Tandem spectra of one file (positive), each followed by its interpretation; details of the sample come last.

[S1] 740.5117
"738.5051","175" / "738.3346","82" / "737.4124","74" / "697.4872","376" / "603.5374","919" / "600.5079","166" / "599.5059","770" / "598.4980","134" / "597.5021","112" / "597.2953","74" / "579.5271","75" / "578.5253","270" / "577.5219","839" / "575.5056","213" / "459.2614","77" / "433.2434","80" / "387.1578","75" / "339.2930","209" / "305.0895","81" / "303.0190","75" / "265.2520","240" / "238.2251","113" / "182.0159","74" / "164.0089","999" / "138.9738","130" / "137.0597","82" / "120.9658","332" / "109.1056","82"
Ion formula probably C39H76NNaO8P+. A better scan would help confirm this. Eluted at 1190 s.
Assigned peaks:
m/z 137.0597 C8H9O2+
m/z 599.5059 C37H68NaO4+
m/z 603.5374 C37H72NaO4+

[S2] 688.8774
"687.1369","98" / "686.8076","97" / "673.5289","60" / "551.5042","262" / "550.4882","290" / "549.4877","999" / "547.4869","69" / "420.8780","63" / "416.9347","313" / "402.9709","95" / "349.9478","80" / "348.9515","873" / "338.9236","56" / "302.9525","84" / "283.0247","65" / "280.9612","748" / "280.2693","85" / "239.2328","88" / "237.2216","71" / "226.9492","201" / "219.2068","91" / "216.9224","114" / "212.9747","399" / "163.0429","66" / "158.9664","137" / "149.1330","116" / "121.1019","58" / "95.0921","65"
Likely inorganic or metal-containing ion. Eluted at 1226 s.

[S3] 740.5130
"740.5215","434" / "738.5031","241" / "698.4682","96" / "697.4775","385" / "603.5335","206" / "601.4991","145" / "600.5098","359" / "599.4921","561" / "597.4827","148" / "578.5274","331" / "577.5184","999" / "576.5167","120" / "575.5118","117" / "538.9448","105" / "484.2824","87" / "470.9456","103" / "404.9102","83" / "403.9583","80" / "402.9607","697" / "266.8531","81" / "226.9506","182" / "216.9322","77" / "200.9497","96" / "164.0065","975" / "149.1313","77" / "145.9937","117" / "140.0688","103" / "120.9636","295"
A weak lead: PE 34:1, C39H76NO8P, [M+Na]+. This ion alone may not settle the call. Eluted at 1225 s.
Assigned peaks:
m/z 164.0065 C2H8NNaO4P+
m/z 603.5335 C37H72NaO4+
m/z 697.4775 C37H71NaO8P+
m/z 698.4682 C36H70NNaO8P+
m/z 740.5215 C39H76NNaO8P+ (precursor)

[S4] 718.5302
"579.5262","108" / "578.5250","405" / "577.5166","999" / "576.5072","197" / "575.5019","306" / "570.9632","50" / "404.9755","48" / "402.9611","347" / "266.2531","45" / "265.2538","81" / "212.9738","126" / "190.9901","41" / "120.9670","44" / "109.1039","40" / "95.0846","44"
A weak lead: PE 34:1, C39H76NO8P, [M+H]+. A better scan would help confirm this. Eluted at 1205 s.
Assigned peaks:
m/z 95.0846 C7H11+
m/z 120.9670 C2H2O4P+
m/z 265.2538 C18H33O+
m/z 576.5072 C33H71NO4P+
m/z 577.5166 C37H69O4+
m/z 578.5250 C33H73NO4P+

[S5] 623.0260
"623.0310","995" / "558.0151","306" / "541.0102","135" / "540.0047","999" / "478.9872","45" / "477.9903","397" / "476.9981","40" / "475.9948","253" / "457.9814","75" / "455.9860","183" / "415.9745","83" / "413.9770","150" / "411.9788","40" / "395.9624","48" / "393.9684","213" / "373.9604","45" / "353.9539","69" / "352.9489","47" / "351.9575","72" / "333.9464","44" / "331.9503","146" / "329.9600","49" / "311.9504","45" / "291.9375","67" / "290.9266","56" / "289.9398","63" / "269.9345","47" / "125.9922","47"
Likely inorganic or metal-containing ion. Eluted at 1234 s.

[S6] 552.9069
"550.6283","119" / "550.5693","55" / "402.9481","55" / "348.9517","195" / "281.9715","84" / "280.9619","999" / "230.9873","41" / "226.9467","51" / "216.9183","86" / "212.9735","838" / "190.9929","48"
Likely inorganic or metal-containing ion. Eluted at 1215 s.

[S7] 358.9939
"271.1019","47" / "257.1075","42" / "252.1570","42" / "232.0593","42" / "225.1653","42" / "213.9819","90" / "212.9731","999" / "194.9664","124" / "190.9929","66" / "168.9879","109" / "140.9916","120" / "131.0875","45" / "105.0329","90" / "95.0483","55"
Likely inorganic or metal-containing ion. A better scan would help confirm this. Eluted at 1200 s.

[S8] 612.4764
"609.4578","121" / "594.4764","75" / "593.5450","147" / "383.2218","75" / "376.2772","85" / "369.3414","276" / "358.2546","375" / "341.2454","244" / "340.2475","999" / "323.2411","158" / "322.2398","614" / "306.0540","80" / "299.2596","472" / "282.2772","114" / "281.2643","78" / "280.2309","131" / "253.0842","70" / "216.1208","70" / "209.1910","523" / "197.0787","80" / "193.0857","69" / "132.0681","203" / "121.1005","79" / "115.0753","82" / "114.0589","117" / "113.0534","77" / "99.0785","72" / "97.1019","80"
Tentative formulas, best first: C35H67NO5P+ (96% of fragment height). Low-mass fragments fit 97.1019 C7H13+. Eluted at 1167 s.

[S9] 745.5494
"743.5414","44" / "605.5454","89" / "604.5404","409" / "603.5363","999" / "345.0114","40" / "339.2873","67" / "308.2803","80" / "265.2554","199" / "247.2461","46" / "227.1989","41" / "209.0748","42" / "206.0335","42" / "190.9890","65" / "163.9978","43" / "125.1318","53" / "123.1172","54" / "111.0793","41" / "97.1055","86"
Tentative formulas, best first: C40H78N2O8P+ (88% of fragment height). Low-mass fragments fit 125.1318 C9H17+. Eluted at 1196 s.

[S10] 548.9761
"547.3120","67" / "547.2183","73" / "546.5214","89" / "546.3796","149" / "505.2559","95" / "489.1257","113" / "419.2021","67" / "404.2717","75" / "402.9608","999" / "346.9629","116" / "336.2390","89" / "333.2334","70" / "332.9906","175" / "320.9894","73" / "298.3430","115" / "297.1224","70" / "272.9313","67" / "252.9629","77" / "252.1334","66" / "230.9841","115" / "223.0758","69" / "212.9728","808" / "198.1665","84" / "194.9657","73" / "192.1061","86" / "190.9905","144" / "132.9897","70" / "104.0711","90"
Low-mass fragments fit 104.0711 C4H10NO2+. Eluted at 1203 s.

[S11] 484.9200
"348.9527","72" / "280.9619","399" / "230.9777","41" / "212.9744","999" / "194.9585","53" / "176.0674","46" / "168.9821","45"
Likely inorganic or metal-containing ion. Eluted at 1214 s.

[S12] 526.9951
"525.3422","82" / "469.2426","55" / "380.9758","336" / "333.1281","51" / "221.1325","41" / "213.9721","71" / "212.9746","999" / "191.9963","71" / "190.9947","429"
Likely inorganic or metal-containing ion. Eluted at 1201 s.

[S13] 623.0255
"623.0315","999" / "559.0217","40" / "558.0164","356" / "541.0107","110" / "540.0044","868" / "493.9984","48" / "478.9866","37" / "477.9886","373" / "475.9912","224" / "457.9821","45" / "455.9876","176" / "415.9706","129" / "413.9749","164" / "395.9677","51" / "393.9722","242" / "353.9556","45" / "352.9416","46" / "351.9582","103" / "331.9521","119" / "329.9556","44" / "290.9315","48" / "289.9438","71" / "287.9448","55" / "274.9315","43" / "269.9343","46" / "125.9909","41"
Likely inorganic or metal-containing ion. Eluted at 1185 s.

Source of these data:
Source given for the study: Colostethus panamansis
MS platform: maXis
Study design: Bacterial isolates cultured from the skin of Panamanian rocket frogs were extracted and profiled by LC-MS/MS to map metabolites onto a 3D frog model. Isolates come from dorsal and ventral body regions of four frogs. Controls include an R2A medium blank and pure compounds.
Medium: R2A broth
Setting: ventral skin
Extract: ethyl acetate
Study: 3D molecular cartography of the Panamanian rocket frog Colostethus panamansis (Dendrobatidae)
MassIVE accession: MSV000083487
